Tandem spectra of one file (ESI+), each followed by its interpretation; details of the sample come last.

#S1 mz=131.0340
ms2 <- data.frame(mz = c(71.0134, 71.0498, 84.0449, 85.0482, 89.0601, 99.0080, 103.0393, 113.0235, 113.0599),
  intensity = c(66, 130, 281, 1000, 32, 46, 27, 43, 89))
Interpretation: C5H7O4+; most likely C5H6O4 as [M+H]+. No structure assigned. Much of the strong signal is not assigned to this ion. Elutes at 2.7 min.

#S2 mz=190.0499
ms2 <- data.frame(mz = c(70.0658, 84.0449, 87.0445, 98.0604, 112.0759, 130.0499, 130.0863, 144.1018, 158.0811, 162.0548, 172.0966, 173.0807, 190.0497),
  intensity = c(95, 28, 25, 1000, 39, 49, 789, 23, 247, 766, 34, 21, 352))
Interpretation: C10H8NO3+; most likely C10H7NO3 as [M+H]+. No structure assigned. Elutes at 2.9 min.

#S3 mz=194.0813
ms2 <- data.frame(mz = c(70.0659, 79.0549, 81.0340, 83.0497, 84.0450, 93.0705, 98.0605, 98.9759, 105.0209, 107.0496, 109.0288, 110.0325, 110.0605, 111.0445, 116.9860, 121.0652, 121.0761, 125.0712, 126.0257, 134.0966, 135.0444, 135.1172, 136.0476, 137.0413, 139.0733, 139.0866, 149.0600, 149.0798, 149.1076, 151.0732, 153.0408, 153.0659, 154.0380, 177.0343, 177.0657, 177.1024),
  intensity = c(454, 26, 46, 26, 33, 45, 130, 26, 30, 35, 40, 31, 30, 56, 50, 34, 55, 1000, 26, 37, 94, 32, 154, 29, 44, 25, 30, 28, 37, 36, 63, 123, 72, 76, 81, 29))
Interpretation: The ion is C10H12NO3+. A better scan would help confirm this. Much of the strong signal is not assigned to this ion. Elutes at 2.3 min.

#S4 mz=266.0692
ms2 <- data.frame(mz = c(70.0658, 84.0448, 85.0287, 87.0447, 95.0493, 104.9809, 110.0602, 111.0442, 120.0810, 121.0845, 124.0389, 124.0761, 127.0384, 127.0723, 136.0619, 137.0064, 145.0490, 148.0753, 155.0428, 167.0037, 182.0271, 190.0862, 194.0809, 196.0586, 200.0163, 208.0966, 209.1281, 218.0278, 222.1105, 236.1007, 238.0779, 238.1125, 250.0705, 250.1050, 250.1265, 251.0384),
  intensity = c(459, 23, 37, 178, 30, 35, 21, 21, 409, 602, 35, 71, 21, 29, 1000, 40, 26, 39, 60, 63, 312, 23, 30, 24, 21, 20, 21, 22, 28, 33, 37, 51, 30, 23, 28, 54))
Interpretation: The ion is C9H16NO6S+. A better scan would help confirm this. Elutes at 3.0 min.

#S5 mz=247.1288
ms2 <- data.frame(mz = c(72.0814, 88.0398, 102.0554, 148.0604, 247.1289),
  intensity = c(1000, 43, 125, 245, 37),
  label = c("C4H10N+", "C3H6NO2+", "C4H8NO2+", "C5H10NO4+ (loss of C5H9NO)", "precursor"))
Interpretation: [M+H]+ of C10H18N2O5; probably Val-Glu, CC(C)C(N)C(=O)NC(CCC(=O)O)C(=O)O or a near isomer. (p = 0.82). Elutes at 2.9 min.
Candidates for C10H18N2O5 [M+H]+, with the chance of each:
  Val-Glu, CC(C)C(N)C(=O)NC(CCC(=O)O)C(=O)O 82%
  none of these 18%

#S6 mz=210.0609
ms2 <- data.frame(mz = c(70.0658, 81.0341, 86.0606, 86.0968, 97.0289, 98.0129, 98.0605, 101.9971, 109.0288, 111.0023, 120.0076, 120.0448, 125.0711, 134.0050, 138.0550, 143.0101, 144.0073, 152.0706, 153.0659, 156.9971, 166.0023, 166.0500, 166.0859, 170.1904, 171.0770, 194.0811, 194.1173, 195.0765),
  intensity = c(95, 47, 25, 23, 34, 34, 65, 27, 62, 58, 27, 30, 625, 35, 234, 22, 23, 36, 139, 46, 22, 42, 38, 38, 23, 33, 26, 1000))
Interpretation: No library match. Formula: undetermined. Elutes at 3.0 min.

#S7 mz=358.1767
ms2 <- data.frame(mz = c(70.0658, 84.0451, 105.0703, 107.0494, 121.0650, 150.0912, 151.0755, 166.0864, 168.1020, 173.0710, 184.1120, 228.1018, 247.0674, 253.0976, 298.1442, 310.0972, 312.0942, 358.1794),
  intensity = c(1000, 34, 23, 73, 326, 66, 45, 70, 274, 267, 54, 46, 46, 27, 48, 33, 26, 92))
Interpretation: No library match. Formula: undetermined. Small ions: 150.0912 C9H12NO+, 121.0650 C8H9O+, 107.0494 C7H7O+. Elutes at 2.6 min.

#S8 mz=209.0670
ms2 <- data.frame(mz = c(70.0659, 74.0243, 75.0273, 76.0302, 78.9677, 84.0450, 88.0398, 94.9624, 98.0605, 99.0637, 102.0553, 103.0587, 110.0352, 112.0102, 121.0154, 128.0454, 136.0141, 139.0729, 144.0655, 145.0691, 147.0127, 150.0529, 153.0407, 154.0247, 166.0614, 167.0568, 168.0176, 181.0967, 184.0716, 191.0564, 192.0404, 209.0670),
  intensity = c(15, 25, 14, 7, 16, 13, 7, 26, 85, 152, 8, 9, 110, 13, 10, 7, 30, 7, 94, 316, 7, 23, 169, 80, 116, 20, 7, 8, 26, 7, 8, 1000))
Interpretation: Tentative composition C7H14NO4S+. What was isolated is the M+1 isotope of that ion. Elutes at 2.7 min.

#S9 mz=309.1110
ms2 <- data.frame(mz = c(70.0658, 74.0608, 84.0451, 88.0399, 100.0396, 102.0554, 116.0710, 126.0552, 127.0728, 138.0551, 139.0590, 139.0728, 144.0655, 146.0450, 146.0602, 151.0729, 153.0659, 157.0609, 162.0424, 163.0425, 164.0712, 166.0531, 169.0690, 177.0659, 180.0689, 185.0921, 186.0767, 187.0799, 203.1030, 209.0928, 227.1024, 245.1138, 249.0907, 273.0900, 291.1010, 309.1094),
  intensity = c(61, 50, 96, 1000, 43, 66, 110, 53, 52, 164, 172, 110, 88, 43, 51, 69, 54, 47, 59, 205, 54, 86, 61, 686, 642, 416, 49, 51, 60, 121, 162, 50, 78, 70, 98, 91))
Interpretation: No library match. Tentative formulas, best first: C11H21N2O6S+, score 0.82; C14H18ClN4O2+, score 0.14. The first would be C11H20N2O6S as [M+H]+. Under C11H21N2O6S+: peaks explained: 291.1010 C11H19N2O5S+, 273.0900 C11H17N2O4S+, 249.0907 C9H17N2O4S+, 245.1138 C10H17N2O5+, 227.1024 C10H15N2O4+, 209.0928 C10H13N2O3+, 203.1030 C8H15N2O4+, 187.0799 C9H15O2S+, 186.0767 C8H12NO4+, 185.0921 C8H13N2O3+, 180.0689 C6H14NO3S+, 177.0659 C9H9N2O2+, 169.0690 C9H13OS+, 166.0531 C5H12NO3S+, 164.0712 C9H10NO2+, 163.0425 C6H11O3S+, 157.0609 C6H9N2O3+, 153.0659 C7H9N2O2+, 146.0602 C9H8NO+, 146.0450 C5H8NO4+, 144.0655 C6H10NO3+, 138.0551 C7H8NO2+, 126.0552 C6H8NO2+, 116.0710 C5H10NO2+, 102.0554 C4H8NO2+, 100.0396 C4H6NO2+, 88.0399 C3H6NO2+, 84.0451 C4H6NO+, 74.0608 C3H8NO+, 70.0658 C4H8N+. Losses from the precursor: C5H7NO3 to 180.0689. Elutes at 3.1 min.

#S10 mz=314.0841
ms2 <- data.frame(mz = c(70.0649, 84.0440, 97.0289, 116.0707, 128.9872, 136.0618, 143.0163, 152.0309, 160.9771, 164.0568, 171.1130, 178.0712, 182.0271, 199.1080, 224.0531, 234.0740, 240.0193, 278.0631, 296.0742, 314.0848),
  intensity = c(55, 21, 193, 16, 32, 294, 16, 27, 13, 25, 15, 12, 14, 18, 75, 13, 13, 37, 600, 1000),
  label = c("C4H8N+", NA, "C5H5O2+", NA, NA, NA, NA, NA, NA, NA, NA, NA, NA, NA, "C8H11NNaO5+ (loss of C3H6O3)", NA, NA, NA, "C11H15NNaO7+ (loss of H2O)", "precursor"))
Interpretation: Tentatively N-Fructosyl pyroglutamate, O=C(O)C1CCC(=O)N1CC1(O)OC(CO)C(O)C1O or a related isomer (C11H17NO8, [M+Na]+). (p = 0.52). Elutes at 2.5 min.
Candidates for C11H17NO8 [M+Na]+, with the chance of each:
  N-Fructosyl pyroglutamate, O=C(O)C1CCC(=O)N1CC1(O)OC(CO)C(O)C1O 16%
  O=C(O)C1CCC(=O)N1CC1(O)OCC(O)C(O)C1O 8%
  O=C(CN1C(=O)CCC1C(=O)O)C(O)C(O)C(O)CO 5%
  none of these 71%

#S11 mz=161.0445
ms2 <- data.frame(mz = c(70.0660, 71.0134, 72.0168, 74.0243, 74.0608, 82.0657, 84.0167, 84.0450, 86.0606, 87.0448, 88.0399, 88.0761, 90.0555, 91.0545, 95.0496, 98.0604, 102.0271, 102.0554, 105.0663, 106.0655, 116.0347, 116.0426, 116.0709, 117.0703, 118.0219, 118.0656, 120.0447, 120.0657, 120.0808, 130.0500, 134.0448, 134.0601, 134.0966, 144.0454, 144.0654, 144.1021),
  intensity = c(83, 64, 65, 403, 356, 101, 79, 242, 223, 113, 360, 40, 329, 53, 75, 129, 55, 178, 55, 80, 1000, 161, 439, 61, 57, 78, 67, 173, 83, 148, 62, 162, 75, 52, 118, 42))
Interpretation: Tentative composition C6H9O5+. Much of the strong signal is not assigned to this ion. Elutes at 3.0 min.

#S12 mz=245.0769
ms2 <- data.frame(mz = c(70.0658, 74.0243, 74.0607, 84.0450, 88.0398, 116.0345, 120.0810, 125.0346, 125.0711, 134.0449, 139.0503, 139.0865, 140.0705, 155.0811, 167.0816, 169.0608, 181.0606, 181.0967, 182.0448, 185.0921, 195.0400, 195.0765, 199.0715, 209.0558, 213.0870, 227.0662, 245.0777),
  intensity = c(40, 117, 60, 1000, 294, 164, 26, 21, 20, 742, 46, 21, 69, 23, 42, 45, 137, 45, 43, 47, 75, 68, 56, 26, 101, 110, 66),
  label = c("C4H8N+", "C2H4NO2+", "C3H8NO+", "C4H6NO+", "C3H6NO2+", "C4H6NO3+", NA, NA, NA, "C4H8NO4+", "C6H7N2O2+", NA, "C7H10NO2+", NA, "C8H11N2O2+ (loss of CH2O4)", "C7H9N2O3+ (loss of C2H4O3)", "C8H9N2O3+ (loss of CH2O2 + H2O)", NA, "C8H8NO4+ (loss of CH5NO2)", NA, "C8H7N2O4+ (loss of CH6O2)", NA, "C8H11N2O4+ (loss of CH2O2)", NA, NA, "C9H11N2O5+ (loss of H2O)", "precursor"))
Interpretation: Tentatively PyroGlu-Asp, O=C(O)CC(NC(=O)C1CCC(=O)N1)C(=O)O or a related isomer (C9H12N2O6, [M+H]+). (p = 0.52). Elutes at 3.0 min.
Candidates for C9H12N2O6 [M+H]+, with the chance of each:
  PyroGlu-Asp, O=C(O)CC(NC(=O)C1CCC(=O)N1)C(=O)O 38%
  none of these 62%

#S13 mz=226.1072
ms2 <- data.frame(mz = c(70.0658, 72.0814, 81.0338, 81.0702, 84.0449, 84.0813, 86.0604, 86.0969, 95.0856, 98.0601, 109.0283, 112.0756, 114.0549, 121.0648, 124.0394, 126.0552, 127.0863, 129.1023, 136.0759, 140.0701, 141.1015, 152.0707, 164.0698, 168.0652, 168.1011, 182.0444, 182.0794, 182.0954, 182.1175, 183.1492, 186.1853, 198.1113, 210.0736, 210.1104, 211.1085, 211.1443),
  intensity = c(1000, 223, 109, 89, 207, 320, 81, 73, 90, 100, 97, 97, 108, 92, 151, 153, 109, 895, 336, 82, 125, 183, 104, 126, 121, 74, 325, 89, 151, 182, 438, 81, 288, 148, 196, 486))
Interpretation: C11H16NO4+; most likely C11H15NO4 as [M+H]+. No structure assigned. Elutes at 2.4 min.

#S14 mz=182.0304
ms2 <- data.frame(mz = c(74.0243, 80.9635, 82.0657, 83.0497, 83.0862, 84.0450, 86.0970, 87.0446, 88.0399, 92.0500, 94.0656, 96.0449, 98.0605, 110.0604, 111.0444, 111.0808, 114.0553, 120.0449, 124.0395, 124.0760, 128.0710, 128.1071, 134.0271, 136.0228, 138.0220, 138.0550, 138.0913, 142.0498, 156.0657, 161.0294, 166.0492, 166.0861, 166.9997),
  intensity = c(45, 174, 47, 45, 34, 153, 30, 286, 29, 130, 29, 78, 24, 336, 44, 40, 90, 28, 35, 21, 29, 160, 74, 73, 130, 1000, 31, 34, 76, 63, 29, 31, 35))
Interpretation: Tentative composition C5H12NO2S2+. The call may need more than this one scan. Much of the strong signal is not assigned to this ion. Elutes at 2.9 min.

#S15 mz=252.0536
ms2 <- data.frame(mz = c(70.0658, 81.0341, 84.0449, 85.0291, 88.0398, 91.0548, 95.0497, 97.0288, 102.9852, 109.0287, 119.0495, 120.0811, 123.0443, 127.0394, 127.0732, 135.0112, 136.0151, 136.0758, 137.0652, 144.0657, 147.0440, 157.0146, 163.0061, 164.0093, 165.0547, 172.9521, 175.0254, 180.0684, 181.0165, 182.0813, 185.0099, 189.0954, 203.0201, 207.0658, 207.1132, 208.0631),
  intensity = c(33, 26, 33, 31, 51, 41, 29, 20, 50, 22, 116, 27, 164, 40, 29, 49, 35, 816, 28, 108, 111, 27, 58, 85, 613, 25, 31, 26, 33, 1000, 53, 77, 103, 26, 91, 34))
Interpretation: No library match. Formula: undetermined. Small ions: 144.0657 C6H10NO3+, 136.0758 C8H10NO+, 123.0443 C7H7O2+, 88.0398 C3H6NO2+. Elutes at 3.0 min.

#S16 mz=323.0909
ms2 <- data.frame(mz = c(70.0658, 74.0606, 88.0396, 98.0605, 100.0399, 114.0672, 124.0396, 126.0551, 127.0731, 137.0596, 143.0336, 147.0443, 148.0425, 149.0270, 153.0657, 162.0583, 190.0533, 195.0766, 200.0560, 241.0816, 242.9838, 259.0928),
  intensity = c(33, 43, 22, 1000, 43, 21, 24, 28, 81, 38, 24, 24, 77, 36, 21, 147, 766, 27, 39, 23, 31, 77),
  label = c(NA, "C3H8NO+", NA, "C5H8NO+", "C4H6NO2+", NA, NA, NA, NA, NA, NA, NA, "C5H10NO2S+", NA, NA, "C6H12NO2S+", "C7H12NO3S+", NA, NA, NA, NA, "C10H15N2O6+ (loss of CH4OS)"))
Interpretation: C11H19N2O7S+; most likely C11H18N2O7S as [M+H]+. No structure assigned. Likely class: Carboxylic acids and derivatives. (p = 0.89). Elutes at 3.1 min.
Candidates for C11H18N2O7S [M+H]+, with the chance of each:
  CC(=O)NC(CCS(C)=O)C(=O)NC(CC(=O)O)C(=O)O (in silico) 16%
  none of these 84%

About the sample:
Instrument: Q Exactive
Study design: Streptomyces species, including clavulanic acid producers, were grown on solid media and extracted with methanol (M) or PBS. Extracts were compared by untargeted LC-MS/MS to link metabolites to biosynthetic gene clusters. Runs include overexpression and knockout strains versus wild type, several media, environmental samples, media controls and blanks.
Run type: medium control
Extract: methanol
Title: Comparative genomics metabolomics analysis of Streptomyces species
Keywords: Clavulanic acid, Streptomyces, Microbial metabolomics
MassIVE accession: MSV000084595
